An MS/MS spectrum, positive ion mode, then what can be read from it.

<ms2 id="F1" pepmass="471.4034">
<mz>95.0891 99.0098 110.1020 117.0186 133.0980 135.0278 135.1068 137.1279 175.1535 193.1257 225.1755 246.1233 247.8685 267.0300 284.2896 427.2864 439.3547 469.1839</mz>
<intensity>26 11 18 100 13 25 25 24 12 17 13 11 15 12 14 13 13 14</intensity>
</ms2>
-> Tentative composition C28H55O5+. Much of the strong signal is not assigned to this ion. tR 9.6 min.

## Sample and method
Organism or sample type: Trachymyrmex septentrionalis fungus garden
Mass spectrometer: maXis
Latitude and longitude as deposited: 34.92 N, 79.35 W
Method: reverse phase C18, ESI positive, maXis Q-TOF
Material: fungus garden
Extract: dichloromethane-methanol 2:1
Project: IIN - Fungus-growing T. septentrionalis Gardens Extracts LC-MS/MS
